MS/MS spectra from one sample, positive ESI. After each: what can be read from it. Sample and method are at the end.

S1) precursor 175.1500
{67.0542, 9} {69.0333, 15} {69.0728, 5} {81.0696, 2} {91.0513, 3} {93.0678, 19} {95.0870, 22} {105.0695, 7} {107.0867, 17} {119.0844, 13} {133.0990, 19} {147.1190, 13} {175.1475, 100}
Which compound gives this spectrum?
Composition C13H19+; not identified further. A better scan would help confirm this. RT = 259 s

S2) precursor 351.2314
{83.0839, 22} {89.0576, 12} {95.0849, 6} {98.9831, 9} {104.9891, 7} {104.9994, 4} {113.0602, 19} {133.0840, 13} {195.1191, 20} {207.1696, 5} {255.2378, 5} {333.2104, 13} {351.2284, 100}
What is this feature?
Fragments with one fitting formula: 113.0602 C6H9O2+, 95.0849 C7H11+. Formula: undetermined. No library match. RT = 272 s

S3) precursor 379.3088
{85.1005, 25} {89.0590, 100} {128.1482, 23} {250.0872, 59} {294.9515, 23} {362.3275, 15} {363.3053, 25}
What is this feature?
Fragments with one fitting formula: 89.0590 C4H9O2+, 85.1005 C6H13+. Often a marker: 89.0590 (polyethylene glycol unit); isomers are possible. Formula: undetermined. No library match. RT = 273 s

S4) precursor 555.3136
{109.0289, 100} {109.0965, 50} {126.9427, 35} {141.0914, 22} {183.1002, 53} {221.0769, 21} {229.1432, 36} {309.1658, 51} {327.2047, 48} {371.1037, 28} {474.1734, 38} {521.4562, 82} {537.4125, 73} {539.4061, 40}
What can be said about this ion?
Fragments with one fitting formula: 141.0914 C8H13O2+, 109.0289 C6H5O2+. Formula: undetermined. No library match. RT = 285 s

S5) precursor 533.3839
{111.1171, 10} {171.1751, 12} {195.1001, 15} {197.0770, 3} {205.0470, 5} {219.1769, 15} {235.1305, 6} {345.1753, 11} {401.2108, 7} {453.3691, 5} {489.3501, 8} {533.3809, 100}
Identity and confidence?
Fragments with one fitting formula: 171.1751 C11H23O+, 111.1171 C8H15+. Formula: undetermined. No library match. RT = 286 s

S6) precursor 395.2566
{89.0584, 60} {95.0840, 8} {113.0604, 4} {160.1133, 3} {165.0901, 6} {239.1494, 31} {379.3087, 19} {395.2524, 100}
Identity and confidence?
Tentative composition C19H40O6P+. A better scan would help confirm this. RT = 291 s

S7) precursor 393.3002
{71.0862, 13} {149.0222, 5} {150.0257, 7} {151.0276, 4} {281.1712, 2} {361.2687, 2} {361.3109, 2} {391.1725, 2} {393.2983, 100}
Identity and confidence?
[M+Na]+ of C22H42O4, probably Di(2-ethylhexyl) adipate, CCCCC(CC)COC(=O)CCCCC(=O)OCC(CC)CCCC. RT = 295 s

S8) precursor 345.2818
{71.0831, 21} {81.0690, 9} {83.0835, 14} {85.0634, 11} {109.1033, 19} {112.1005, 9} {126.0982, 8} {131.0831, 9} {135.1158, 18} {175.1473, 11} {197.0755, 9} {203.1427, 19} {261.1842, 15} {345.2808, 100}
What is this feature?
Tentative composition C23H37O2+. RT = 302 s

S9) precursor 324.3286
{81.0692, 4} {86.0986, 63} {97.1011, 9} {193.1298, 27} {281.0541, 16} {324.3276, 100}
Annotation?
Composition C21H42NO+; not identified further. RT = 308 s

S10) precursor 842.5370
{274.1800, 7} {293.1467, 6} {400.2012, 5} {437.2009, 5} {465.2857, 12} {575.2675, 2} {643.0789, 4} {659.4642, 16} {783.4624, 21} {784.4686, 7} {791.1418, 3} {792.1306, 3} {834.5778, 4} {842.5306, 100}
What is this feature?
Tentative composition C46H78NNaO9P+. RT = 317 s

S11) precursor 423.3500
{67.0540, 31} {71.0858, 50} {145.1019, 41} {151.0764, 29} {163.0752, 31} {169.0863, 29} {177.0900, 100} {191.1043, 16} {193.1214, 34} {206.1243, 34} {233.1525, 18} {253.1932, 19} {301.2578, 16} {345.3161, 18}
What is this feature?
Tentative composition C26H47O4+. RT = 323 s.
Peak assignments: 345.3161: C24H41O+ (C2H6O3 lost); 193.1214: C12H17O2+; 177.0900: C11H13O2+; 169.0863: C9H13O3+; 163.0752: C10H11O2+; 145.1019: C11H13+; 71.0858: C5H11+; 67.0540: C5H7+

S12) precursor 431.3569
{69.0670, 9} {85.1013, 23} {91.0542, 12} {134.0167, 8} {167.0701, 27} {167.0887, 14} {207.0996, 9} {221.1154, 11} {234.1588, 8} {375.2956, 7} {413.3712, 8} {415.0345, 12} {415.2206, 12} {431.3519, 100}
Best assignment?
Fragments with one fitting formula: 91.0542 C7H7+, 85.1013 C6H13+. Often a marker: 91.0542 (benzyl or tropylium); isomers are possible. Formula: undetermined. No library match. RT = 336 s

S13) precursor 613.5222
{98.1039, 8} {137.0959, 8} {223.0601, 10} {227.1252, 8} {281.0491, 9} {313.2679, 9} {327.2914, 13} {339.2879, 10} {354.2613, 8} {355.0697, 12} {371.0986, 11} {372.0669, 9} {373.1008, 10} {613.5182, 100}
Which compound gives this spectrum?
Formula: undetermined. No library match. RT = 343 s

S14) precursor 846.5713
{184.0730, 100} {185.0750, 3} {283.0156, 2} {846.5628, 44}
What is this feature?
Probably PC 40:8;O, C48H80NO9P, as [M+H]+. RT = 344 s.
Peak assignments: 846.5628: precursor; 184.0730: C5H15NO4P+

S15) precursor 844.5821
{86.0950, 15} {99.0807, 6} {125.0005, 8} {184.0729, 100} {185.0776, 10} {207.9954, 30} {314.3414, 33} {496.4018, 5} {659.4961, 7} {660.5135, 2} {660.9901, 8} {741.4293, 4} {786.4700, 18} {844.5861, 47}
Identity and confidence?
Tentative composition C45H83NO11P+. A better scan would help confirm this. RT = 349 s.
Peak assignments: 496.4018: C29H54NO5+; 314.3414: C20H44NO+; 184.0729: C5H15NO4P+; 125.0005: C2H6O4P+; 99.0807: C6H11O+

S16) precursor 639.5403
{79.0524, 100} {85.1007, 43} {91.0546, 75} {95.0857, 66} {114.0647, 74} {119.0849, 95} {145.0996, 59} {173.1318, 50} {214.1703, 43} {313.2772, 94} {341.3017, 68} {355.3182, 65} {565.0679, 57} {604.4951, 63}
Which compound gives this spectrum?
Tentative composition C42H71O4+. RT = 351 s

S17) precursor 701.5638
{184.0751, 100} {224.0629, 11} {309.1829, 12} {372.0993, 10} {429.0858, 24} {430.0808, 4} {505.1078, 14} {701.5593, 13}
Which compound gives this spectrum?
Probably SM 34:2;O2, C39H77N2O6P, as [M+H]+. RT = 364 s.
Peak assignments: 701.5593: precursor; 184.0751: C12H10NO+

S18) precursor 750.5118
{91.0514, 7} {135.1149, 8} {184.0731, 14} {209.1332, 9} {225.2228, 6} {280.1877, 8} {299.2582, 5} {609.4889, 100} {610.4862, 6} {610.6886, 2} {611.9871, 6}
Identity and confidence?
Composition C42H73NO8P+; not identified further. A better scan would help confirm this. RT = 366 s.
Peak assignments: 609.4889: C40H65O4+ (C2H8NO4P lost); 299.2582: C18H35O3+; 209.1332: C16H17+; 184.0731: C5H15NO4P+

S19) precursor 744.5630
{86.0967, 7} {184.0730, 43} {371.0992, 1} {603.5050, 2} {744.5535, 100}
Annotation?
C41H79NO8P+; most likely C41H78NO8P as [M+H]+. No structure assigned. Likely class: Glycerophospholipids. RT = 369 s.
Peak assignments: 744.5535: precursor; 184.0730: C5H15NO4P+; 86.0967: C5H12N+

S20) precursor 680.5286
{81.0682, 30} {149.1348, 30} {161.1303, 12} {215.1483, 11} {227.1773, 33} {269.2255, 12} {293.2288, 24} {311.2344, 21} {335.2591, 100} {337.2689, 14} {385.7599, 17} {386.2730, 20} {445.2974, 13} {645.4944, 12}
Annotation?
Tentative composition C43H70NO5+. A better scan would help confirm this. RT = 378 s

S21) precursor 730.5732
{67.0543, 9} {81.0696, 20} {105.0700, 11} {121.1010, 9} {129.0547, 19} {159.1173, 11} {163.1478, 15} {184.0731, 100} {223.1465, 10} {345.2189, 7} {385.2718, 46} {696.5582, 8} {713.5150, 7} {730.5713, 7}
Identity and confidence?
Fragments with one fitting formula: 163.1478 C12H19+, 159.1173 C12H15+, 121.1010 C9H13+, 105.0700 C8H9+, 81.0696 C6H9+, 67.0543 C5H7+. Formula: undetermined. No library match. RT = 384 s

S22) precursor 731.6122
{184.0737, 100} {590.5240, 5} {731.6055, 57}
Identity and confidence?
Composition C41H84N2O6P+; not identified further. RT = 391 s.
Peak assignments: 731.6055: precursor; 590.5240: C34H73NO4P+ (C7H11NO2 lost); 184.0737: C5H15NO4P+

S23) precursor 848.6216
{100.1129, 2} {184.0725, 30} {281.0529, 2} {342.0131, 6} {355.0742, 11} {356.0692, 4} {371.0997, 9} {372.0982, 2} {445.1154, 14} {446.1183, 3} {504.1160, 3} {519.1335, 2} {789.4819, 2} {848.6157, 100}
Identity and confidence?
Composition C49H87NO8P+; not identified further. RT = 394 s

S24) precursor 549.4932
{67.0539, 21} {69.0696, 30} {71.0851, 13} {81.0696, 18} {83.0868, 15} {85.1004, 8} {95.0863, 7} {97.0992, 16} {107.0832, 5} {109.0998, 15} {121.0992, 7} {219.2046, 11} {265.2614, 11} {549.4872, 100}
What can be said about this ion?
Tentative composition C35H65O4+. RT = 404 s.
Peak assignments: 549.4872: precursor; 95.0863: C7H11+; 85.1004: C6H13+; 81.0696: C6H9+; 71.0851: C5H11+; 69.0696: C5H9+; 67.0539: C5H7+

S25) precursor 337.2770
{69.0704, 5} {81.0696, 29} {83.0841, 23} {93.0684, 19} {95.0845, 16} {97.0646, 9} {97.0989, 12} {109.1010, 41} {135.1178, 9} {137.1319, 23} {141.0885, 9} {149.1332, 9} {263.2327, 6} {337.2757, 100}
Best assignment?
Tentatively the lipid MG 18:2 (C21H38O4, [M+H-H2O]+). RT = 407 s.
Peak assignments: 337.2757: precursor; 149.1332: C11H17+ (C10H20O3 lost); 137.1319: C10H17+; 135.1178: C10H15+; 109.1010: C8H13+; 97.0646: C6H9O+; 95.0845: C7H11+; 81.0696: C6H9+; 69.0704: C5H9+

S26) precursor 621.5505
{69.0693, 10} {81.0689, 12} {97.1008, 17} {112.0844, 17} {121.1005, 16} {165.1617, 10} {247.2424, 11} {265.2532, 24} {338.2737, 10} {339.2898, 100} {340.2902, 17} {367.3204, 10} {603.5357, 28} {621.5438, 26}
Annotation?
Tentative composition C39H73O5+. RT = 418 s.
Peak assignments: 621.5438: precursor; 603.5357: C39H71O4+ (H2O lost); 367.3204: C23H43O3+; 339.2898: C21H39O3+; 265.2532: C18H33O+; 247.2424: C18H31+; 121.1005: C9H13+; 97.1008: C7H13+; 81.0689: C6H9+; 69.0693: C5H9+

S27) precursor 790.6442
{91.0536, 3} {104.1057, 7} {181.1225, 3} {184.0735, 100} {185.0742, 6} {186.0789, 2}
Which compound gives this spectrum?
Tentative composition C44H89NO8P+. A better scan would help confirm this. RT = 423 s.
Peak assignments: 184.0735: C5H15NO4P+

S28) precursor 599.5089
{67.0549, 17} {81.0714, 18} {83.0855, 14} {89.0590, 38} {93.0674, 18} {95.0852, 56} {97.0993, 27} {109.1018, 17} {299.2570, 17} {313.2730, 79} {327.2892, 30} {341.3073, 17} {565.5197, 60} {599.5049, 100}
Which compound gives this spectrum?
Tentative composition C39H67O4+. A better scan would help confirm this. RT = 425 s.
Peak assignments: 599.5049: precursor; 327.2892: C20H39O3+; 313.2730: C19H37O3+; 299.2570: C18H35O3+; 109.1018: C8H13+; 95.0852: C7H11+; 83.0855: C6H11+; 67.0549: C5H7+

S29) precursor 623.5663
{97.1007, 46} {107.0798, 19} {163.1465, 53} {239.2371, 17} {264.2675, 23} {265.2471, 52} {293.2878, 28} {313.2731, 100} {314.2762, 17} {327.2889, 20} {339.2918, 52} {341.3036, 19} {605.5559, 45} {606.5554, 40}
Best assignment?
C39H75O5+; most likely C39H74O5 as [M+H]+. No structure assigned. RT = 428 s

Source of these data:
Instrument: 6560 Q-TOF LC/MS
Study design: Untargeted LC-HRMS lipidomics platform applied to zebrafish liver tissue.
Sample metadata: run type: pooled QC
Title: Lipidomics of zebrafish liver tissues
Tags: lipidomics
MassIVE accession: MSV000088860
